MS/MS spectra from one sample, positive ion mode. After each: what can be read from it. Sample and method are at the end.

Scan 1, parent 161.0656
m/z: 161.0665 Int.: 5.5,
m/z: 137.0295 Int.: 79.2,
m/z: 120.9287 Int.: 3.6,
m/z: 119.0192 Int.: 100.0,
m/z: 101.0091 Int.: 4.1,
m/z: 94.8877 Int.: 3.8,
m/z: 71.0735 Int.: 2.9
Probably not a sample metabolite as such: magnesium adduct ion, MgC5H13O4+. Eluted at 1.6 min.

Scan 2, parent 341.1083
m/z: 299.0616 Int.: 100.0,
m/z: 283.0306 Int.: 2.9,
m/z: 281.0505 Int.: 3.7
Likely siloxane background ion. Eluted at 1.6 min.

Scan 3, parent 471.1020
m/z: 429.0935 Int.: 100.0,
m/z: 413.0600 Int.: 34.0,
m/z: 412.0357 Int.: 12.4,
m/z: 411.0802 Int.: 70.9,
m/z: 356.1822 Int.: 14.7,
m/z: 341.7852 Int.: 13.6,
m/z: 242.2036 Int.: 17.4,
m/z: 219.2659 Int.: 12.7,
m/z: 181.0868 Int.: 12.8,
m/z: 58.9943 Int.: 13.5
Likely siloxane background ion. Eluted at 1.6 min.

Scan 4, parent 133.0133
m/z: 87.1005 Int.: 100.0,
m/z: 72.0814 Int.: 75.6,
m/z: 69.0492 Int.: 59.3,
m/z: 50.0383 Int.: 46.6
Best ion formula, uncertain: C4H5O5+. Some main peaks are unassigned, so the spectrum may be mixed. Eluted at 1.6 min.

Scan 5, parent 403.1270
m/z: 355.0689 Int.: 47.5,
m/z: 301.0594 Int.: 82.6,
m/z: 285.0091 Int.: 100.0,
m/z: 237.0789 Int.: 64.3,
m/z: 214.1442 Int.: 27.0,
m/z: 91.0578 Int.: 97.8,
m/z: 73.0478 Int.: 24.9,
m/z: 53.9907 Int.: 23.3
Best ion formula, uncertain: C21H20N2NaO5+. Another ion of the same compound would help confirm this. Some main peaks are unassigned, so the spectrum may be mixed. Eluted at 1.6 min.

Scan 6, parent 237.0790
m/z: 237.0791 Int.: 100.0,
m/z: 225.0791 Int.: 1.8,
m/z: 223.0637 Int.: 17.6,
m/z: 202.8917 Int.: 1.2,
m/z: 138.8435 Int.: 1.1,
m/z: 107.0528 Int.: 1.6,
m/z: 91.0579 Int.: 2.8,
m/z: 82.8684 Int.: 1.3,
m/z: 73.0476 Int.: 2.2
Likely siloxane background ion. Eluted at 1.6 min.

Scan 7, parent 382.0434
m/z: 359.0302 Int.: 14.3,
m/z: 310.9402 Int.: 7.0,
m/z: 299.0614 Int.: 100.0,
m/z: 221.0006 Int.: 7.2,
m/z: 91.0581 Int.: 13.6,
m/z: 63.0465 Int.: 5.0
Likely siloxane background ion. Eluted at 1.6 min.

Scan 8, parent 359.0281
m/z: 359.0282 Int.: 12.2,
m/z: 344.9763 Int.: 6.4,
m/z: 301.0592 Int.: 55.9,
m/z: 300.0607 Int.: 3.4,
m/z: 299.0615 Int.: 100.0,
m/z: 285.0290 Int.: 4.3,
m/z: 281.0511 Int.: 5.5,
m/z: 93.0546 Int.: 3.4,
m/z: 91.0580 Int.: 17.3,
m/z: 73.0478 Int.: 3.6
Likely siloxane background ion. The spectrum may be mixed. Eluted at 1.6 min.

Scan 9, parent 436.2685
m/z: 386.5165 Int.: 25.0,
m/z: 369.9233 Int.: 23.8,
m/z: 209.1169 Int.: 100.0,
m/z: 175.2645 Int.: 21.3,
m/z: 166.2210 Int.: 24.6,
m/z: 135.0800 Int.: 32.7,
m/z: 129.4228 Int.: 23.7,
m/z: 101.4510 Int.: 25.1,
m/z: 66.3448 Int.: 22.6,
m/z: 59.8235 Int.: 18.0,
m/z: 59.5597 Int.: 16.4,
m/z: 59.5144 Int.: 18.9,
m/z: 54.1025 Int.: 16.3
Ion formula C24H38NO6+; adduct and structure open. A better scan would help confirm this. Some main peaks are unassigned, so the spectrum may be mixed. The spectrum may be mixed. Eluted at 1.6 min.

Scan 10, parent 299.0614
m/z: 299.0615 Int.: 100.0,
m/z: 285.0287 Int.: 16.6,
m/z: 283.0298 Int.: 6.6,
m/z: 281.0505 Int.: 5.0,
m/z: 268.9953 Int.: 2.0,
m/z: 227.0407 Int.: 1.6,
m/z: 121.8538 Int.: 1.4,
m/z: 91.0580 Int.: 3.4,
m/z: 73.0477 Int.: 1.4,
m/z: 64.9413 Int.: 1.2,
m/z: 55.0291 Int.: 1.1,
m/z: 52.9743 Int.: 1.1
Likely metal adduct ion. Eluted at 1.7 min.

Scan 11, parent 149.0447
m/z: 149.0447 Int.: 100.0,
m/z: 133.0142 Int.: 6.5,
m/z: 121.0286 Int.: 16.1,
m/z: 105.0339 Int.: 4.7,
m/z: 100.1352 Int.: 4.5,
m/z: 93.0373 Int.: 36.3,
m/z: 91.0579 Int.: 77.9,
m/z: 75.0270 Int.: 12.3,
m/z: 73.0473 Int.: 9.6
Ion formula C5H9O5+; adduct and structure open. Another ion of the same compound would help confirm this. Eluted at 1.7 min.

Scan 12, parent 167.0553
m/z: 167.0554 Int.: 100.0 (precursor),
m/z: 162.0430 Int.: 0.7,
m/z: 151.0240 Int.: 2.3 (C4H7O6+ (CH4 lost)),
m/z: 149.0448 Int.: 13.0 (C5H9O5+ (H2O lost)),
m/z: 149.0238 Int.: 0.6,
m/z: 144.0322 Int.: 1.3,
m/z: 139.0272 Int.: 0.7,
m/z: 121.0162 Int.: 0.8,
m/z: 93.0370 Int.: 0.5,
m/z: 91.0578 Int.: 0.8
Tentatively Xylonic acid, O=C(O)C(O)C(O)C(O)CO (C5H10O6, [M+H]+). Eluted at 1.7 min.
Ranked candidates for C5H10O6 [M+H]+: Xylonic acid, O=C(O)C(O)C(O)C(O)CO: 0.70 | other: 0.30

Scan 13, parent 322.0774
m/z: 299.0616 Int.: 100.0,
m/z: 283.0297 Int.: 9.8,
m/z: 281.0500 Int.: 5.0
Likely siloxane background ion. Eluted at 1.7 min.

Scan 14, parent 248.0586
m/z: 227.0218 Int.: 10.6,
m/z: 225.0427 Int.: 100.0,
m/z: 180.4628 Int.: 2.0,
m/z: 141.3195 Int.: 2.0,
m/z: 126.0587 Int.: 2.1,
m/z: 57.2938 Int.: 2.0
Likely siloxane background ion. A better scan would help confirm this. Eluted at 1.7 min.

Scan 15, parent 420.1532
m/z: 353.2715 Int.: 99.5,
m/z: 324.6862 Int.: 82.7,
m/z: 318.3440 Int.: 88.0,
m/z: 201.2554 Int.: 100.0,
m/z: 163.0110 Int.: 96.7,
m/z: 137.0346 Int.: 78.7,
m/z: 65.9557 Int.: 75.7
Best ion formula, uncertain: C21H23N3NaO5+. A better scan would help confirm this. Some main peaks are unassigned, so the spectrum may be mixed. Eluted at 1.7 min.

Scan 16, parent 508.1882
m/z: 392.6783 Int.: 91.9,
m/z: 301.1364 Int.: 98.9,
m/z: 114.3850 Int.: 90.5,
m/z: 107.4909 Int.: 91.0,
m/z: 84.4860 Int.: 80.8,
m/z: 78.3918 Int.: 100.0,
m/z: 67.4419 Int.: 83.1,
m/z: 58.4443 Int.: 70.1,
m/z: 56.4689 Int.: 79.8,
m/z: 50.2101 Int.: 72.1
Likely siloxane background ion. A better scan would help confirm this. Eluted at 1.7 min.

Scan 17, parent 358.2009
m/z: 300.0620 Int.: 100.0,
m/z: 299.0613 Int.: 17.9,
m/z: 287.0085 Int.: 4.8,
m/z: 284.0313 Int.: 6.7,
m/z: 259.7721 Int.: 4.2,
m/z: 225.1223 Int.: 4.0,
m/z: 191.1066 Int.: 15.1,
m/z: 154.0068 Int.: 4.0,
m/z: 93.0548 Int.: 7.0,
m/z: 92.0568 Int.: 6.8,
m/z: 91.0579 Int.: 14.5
Ion formula C21H28NO4+; adduct and structure open. Some main peaks are unassigned, so the spectrum may be mixed. The spectrum may be mixed. Eluted at 1.7 min.

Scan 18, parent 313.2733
m/z: 109.1016 Int.: 72.7 (C8H13+),
m/z: 95.0860 Int.: 85.6 (C7H11+),
m/z: 87.0705 Int.: 70.9,
m/z: 85.1017 Int.: 91.6 (C6H13+),
m/z: 81.0706 Int.: 70.8 (C6H9+),
m/z: 71.0861 Int.: 100.0 (C5H11+),
m/z: 69.0031 Int.: 59.9,
m/z: 57.0709 Int.: 86.3 (C4H9+)
Ion C19H37O3+, likely [M+H]+ of C19H36O3; structure open. Eluted at 1.7 min.

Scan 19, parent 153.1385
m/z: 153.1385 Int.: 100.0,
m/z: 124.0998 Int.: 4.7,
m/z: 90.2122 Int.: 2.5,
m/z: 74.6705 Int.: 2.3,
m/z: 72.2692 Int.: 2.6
Ion formula C9H17N2+; adduct and structure open. A better scan would help confirm this. Eluted at 1.8 min.

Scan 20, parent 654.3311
m/z: 637.3007 Int.: 39.5,
m/z: 581.2424 Int.: 100.0 (C29H43O8P2+ (C4H11N lost)),
m/z: 567.8359 Int.: 7.6,
m/z: 525.1838 Int.: 37.8 (C25H35O8P2+ (C8H19N lost)),
m/z: 469.1188 Int.: 14.4 (C21H27O8P2+ (C12H27N lost)),
m/z: 393.0857 Int.: 25.6 (C15H23O8P2+),
m/z: 350.2930 Int.: 8.4 (C18H40NO5+),
m/z: 337.0239 Int.: 22.0 (C11H15O8P2+),
m/z: 334.9691 Int.: 8.8,
m/z: 147.1166 Int.: 8.8 (C11H15+),
m/z: 60.0768 Int.: 5.7,
m/z: 57.0708 Int.: 8.8 (C4H9+)
Tentatively CC(C)(C)c1ccc(OP2(=O)OCC3(CO2)COP(=O)(Oc2ccc(C(C)(C)C)cc2C(C)(C)C)OC3)c(C(C)(C)C)c1 (C33H50O8P2, [M+NH4]+). Likely class: Organic phosphoric acids and derivatives. Eluted at 1.8 min.
Ranked candidates for C33H50O8P2 [M+NH4]+: CC(C)(C)c1ccc(OP2(=O)OCC3(CO2)COP(=O)(Oc2ccc(C(C)(C)C)cc2C(C)(C)C)OC3)c(C(C)(C)C)c1: 0.65 | other: 0.35

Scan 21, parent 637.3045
m/z: 637.3033 Int.: 10.3 (precursor),
m/z: 581.2426 Int.: 100.0 (C29H43O8P2+ (C4H8 lost)),
m/z: 563.5275 Int.: 10.3,
m/z: 525.1797 Int.: 43.0 (C25H35O8P2+ (C8H16 lost)),
m/z: 497.5367 Int.: 8.3,
m/z: 469.1168 Int.: 14.8,
m/z: 453.6688 Int.: 8.6,
m/z: 393.0852 Int.: 32.7,
m/z: 337.0250 Int.: 46.9 (C11H15O8P2+),
m/z: 314.6660 Int.: 9.1,
m/z: 290.2639 Int.: 8.2,
m/z: 266.7038 Int.: 7.9,
m/z: 239.0467 Int.: 9.7 (C11H12O4P+),
m/z: 215.0976 Int.: 6.5 (C7H21O3P2+),
m/z: 195.8495 Int.: 7.7,
m/z: 189.8420 Int.: 6.7,
m/z: 147.1166 Int.: 11.5 (C11H15+),
m/z: 82.0191 Int.: 8.1,
m/z: 59.0879 Int.: 6.6,
m/z: 57.0707 Int.: 22.1 (C4H9+)
Best ion formula, uncertain: C33H51O8P2+. Another ion of the same compound would help confirm this. Eluted at 1.8 min.

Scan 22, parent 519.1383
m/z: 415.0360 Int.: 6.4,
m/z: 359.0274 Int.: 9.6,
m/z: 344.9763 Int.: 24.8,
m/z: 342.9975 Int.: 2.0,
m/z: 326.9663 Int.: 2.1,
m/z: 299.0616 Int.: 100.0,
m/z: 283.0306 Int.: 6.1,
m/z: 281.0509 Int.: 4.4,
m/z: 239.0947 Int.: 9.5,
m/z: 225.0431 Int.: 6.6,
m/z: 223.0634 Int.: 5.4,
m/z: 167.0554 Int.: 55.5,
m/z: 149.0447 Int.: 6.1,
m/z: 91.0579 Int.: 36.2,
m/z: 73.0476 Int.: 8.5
Likely siloxane background ion. Eluted at 1.8 min.

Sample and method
Organism or sample type: Homo sapiens
Acquired on: Thermo Scientific Q Exactive Orbitrap
Study design: Phase I dose-escalation trial of intracerebroventricular transplantation of allogeneic neural stem cells in patients with secondary progressive multiple sclerosis. CSF was profiled by metabolomics and lipidomics at run-in and at follow-up times after transplantation to see time and dose responses.
Treatment: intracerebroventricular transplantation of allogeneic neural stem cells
Time: run-in start (before transplantation)
Method: lipidomics positive mode
Material: cerebrospinal fluid
Clinical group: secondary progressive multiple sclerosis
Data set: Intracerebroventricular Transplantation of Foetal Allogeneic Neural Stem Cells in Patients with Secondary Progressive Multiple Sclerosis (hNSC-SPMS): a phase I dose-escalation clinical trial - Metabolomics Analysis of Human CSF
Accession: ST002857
